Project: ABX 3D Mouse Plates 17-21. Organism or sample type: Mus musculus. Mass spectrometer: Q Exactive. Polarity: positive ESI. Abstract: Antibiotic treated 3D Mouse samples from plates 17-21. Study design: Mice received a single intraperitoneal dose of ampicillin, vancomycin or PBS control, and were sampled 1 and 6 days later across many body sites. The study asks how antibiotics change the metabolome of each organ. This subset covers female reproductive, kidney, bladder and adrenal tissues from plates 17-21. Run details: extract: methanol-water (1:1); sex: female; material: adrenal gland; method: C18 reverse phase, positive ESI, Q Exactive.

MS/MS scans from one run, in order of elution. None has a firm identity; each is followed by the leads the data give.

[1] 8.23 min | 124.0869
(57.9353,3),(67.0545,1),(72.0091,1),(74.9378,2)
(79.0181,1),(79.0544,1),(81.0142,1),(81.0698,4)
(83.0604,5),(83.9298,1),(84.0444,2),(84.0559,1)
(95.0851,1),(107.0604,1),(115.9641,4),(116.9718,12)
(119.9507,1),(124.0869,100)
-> The ion is C6H10N3+.

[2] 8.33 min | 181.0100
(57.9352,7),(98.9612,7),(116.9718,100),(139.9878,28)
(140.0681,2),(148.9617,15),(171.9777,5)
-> Reads as inorganic or metal-containing ion. (p = 0.80)

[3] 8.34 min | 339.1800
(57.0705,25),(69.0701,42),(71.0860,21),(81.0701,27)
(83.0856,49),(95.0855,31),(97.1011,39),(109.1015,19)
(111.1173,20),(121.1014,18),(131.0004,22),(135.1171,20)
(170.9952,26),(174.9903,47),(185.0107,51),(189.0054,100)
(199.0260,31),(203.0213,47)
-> Best ion formula, uncertain: C18H27O6+. This spectrum alone may not be enough to confirm it.

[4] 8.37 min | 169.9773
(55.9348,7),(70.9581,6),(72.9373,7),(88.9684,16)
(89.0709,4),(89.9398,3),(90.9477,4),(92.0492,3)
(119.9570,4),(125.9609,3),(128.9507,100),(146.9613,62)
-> Reads as inorganic or metal-containing ion. (p = 0.80)

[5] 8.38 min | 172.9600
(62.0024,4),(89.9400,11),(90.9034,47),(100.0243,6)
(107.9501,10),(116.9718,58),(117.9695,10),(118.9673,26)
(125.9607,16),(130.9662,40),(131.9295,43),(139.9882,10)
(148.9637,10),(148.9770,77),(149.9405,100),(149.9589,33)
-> Reads as inorganic or metal-containing ion. (p = 0.80)

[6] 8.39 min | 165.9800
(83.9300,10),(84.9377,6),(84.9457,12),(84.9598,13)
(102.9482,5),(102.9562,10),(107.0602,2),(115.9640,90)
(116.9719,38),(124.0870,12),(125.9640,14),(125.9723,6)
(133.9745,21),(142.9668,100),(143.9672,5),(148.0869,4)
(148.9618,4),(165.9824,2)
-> Reads as inorganic or metal-containing ion. (p = 0.80)

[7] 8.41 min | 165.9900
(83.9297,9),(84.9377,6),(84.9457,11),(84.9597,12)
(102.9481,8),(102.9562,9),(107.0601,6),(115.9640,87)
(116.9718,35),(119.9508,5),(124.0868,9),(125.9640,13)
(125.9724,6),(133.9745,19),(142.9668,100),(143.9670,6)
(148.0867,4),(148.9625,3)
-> Reads as inorganic or metal-containing ion. (p = 0.80)

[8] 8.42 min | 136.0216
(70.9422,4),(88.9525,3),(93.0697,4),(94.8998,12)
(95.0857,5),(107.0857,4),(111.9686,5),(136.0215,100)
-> Reads as inorganic or metal-containing ion. A better scan would help confirm this. (p = 0.78)
